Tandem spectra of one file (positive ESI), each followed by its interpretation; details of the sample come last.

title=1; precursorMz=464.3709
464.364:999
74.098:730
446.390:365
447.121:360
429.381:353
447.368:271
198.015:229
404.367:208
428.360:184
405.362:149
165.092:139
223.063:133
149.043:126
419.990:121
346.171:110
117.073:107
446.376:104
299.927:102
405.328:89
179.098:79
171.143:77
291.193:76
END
Likely siloxane background ion. A better scan would help confirm this. (p = 0.88). Observed at 4.0 min.

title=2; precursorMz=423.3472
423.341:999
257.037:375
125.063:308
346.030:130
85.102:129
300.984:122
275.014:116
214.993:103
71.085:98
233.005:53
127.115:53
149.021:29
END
Fragments with one fitting formula: 85.102 C6H13+, 71.085 C5H11+. Observed at 4.0 min.

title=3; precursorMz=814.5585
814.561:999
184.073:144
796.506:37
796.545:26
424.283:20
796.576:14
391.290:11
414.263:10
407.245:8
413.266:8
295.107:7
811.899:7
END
C44H81NO10P+; most likely C44H80NO10P as [M+H]+. No structure assigned. Likely class: Glycerophospholipids. (p = 0.87). Observed at 4.0 min.
Peak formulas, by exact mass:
  m/z 814.561 precursor
  m/z 796.545 C44H79NO9P+ (H2O lost)
  m/z 407.245 C23H35O6+
  m/z 295.107 C15H20O4P+
  m/z 184.073 C5H15NO4P+

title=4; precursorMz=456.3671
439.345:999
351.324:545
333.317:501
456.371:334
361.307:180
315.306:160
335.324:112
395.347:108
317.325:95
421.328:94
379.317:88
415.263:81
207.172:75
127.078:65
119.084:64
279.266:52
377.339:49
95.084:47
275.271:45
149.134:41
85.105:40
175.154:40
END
C26H50NO5+; most likely C26H46O5 as [M+NH4]+. No structure assigned. A better scan would help confirm this. (p = 0.83). Observed at 4.0 min.
Candidates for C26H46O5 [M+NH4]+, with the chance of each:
  CCCCCCCCCCCCCCCCCC=C1CC(CO)(COC(C)=O)OC1=O, p=19%
  not listed, p=81%
Peak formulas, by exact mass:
  m/z 456.371 precursor
  m/z 439.345 C26H47O5+ (NH3 lost)
  m/z 377.339 C25H45O2+ (CH5NO3 lost)
  m/z 351.324 C23H43O2+
  m/z 333.317 C23H41O+
  m/z 315.306 C23H39+
  m/z 119.084 C9H11+

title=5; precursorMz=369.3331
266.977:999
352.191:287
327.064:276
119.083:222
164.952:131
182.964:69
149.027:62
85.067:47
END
Best ion formula, uncertain: C23H45O3+. This ion alone may not settle the call. Observed at 4.1 min.

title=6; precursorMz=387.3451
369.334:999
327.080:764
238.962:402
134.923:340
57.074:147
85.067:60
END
Probably MG 20:0, C23H46O4, as [M+H]+. Observed at 4.1 min.

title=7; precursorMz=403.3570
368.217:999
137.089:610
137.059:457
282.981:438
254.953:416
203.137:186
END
Best ion formula, uncertain: C27H47O2+. A better scan would help confirm this. Observed at 4.1 min.

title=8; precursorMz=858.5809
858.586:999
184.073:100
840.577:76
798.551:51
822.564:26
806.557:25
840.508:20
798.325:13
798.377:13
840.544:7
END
C46H85NO11P+; most likely C46H84NO11P as [M+H]+. No structure assigned. A better scan would help confirm this. (p = 0.75). Observed at 4.1 min.
Peak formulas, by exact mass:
  m/z 858.586 precursor
  m/z 840.577 C46H83NO10P+ (H2O lost)
  m/z 822.564 C46H81NO9P+ (2 H2O lost)
  m/z 806.557 C42H81NO11P+ (C4H4 lost)
  m/z 184.073 C5H15NO4P+

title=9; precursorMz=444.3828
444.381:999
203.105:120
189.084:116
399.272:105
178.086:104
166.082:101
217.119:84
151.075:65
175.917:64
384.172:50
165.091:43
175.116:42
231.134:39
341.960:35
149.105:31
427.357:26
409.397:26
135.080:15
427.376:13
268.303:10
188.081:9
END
Best ion formula, uncertain: C29H50NO2+. Observed at 4.1 min.

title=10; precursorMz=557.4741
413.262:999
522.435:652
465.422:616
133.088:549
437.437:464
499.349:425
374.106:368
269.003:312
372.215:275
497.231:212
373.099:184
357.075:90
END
Best ion formula, uncertain: C33H65O6+. A better scan would help confirm this. Observed at 4.1 min.

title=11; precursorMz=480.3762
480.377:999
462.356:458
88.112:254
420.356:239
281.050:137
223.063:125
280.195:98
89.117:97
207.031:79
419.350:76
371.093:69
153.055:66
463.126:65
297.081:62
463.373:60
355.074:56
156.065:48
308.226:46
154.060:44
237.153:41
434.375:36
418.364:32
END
Mass differences fit C2H4O2 to 420.356. Fragments with one fitting formula: 153.055 C8H9O3+, 88.112 C5H14N+. Observed at 4.2 min.

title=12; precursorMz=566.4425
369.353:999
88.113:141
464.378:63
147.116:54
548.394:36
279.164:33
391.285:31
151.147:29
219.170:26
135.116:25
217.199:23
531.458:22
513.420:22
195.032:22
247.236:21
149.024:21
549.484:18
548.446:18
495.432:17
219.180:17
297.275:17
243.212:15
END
Tentatively cholesteryl galactoside, CC(C)CCCC(C)C1CCC2C3CC=C4CC(OC5OC(CO)C(O)C(O)C5O)CCC4(C)C3CCC12C or a related isomer (C33H56O6, [M+NH4]+). Likely class: Steroids and steroid derivatives. (p = 0.62). Observed at 4.2 min.
Candidates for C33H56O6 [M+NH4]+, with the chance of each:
  cholesteryl galactoside, CC(C)CCCC(C)C1CCC2C3CC=C4CC(OC5OC(CO)C(O)C(O)C5O)CCC4(C)C3CCC12C, p=62%
  not listed, p=38%
Peak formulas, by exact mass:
  m/z 369.353 C27H45+
  m/z 147.116 C11H15+

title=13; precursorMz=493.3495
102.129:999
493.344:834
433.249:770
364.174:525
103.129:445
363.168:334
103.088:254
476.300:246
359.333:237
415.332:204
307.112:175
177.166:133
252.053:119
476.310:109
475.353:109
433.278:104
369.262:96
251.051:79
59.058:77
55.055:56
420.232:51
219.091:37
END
Fragments with one fitting formula: 102.129 C6H16N+, 55.055 C4H7+. Observed at 4.3 min.

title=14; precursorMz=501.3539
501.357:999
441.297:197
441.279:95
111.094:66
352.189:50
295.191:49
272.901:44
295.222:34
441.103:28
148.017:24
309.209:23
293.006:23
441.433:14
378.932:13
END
Best ion formula, uncertain: C29H50NaO5+. This ion alone may not settle the call. Observed at 4.3 min.

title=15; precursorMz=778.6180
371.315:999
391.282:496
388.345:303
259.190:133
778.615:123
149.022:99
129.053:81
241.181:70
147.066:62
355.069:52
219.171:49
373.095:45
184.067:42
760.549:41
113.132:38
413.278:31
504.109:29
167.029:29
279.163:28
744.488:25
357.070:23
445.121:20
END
Best ion formula, uncertain: C46H84NO8+. This ion alone may not settle the call. (p = 0.72). Observed at 4.3 min.
Peak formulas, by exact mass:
  m/z 778.615 precursor
  m/z 391.282 C24H39O4+
  m/z 388.345 C22H46NO4+
  m/z 371.315 C22H43O4+
  m/z 259.190 C14H27O4+
  m/z 241.181 C14H25O3+
  m/z 147.066 C6H11O4+

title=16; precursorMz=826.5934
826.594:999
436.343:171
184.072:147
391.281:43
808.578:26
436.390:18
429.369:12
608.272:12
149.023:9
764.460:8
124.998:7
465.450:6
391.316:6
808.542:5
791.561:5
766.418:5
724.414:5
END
C46H85NO9P+; most likely C46H84NO9P as [M+H]+. No structure assigned. A better scan would help confirm this. (p = 0.70). Observed at 4.3 min.
Peak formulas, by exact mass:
  m/z 826.594 precursor
  m/z 436.390 C24H55NO3P+
  m/z 436.343 C26H46NO4+
  m/z 184.072 C5H15NO4P+
  m/z 149.023 C8H5O3+

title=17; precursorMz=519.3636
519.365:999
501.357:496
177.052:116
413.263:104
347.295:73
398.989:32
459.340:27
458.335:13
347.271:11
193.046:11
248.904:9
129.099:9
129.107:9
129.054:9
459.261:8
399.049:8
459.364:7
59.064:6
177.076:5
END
Best ion formula, uncertain: C29H52NaO6+. (p = 0.76). Observed at 4.3 min.
Candidates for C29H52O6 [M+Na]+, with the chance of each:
  CCCCCCCCCCCCCCCCC(O)CC1CC(O)CC2(CC3OC(=O)CCC3O2)O1 (in silico), p=17%
  not listed, p=83%
Peak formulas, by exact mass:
  m/z 519.365 precursor
  m/z 501.357 C29H50NaO5+ (H2O lost)
  m/z 347.295 C23H39O2+
  m/z 177.052 C8H10NaO3+

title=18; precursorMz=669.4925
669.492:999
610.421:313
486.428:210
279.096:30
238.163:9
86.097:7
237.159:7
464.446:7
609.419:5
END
Tentatively the lipid SM 30:1;O2 (C35H71N2O6P, [M+Na]+). (p = 0.53). Observed at 4.4 min.
Peak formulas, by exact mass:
  m/z 669.492 precursor
  m/z 610.421 C32H62NNaO6P+ (C3H9N lost)

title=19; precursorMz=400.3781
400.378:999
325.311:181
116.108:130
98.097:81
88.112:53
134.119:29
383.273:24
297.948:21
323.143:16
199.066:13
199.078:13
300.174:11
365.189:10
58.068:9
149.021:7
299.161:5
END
C24H50NO3+; most likely C24H49NO3 as [M+H]+. No structure assigned. Likely class: Fatty Acyls. A better scan would help confirm this. (p = 0.72). Observed at 4.4 min.
Peak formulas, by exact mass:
  m/z 400.378 precursor
  m/z 325.311 C21H41O2+ (C3H9NO lost)
  m/z 98.097 C6H12N+
  m/z 88.112 C5H14N+

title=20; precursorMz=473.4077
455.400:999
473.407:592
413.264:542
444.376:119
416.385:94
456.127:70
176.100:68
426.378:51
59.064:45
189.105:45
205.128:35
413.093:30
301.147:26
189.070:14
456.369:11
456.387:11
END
Best ion formula, uncertain: C30H53N2O2+. A better scan would help confirm this. (p = 0.88). Observed at 4.4 min.
Peak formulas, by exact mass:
  m/z 473.407 precursor
  m/z 455.400 C30H51N2O+ (H2O lost)

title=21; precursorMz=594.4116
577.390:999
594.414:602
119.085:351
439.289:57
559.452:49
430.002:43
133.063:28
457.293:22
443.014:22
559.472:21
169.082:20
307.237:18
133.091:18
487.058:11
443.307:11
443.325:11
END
Mass differences fit NH3 to 577.390. Fragments with one fitting formula: 119.085 C9H11+. Observed at 4.4 min.

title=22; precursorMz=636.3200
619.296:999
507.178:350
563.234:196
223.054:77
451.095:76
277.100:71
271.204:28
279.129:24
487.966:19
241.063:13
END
Mass differences fit NH3 to 619.296. Observed at 4.5 min.

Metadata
Species: Homo sapiens
Study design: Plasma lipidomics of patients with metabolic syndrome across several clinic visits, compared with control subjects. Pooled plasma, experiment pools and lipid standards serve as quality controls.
Time: visit 3
Clinical group: metabolic syndrome
Material: plasma
Project: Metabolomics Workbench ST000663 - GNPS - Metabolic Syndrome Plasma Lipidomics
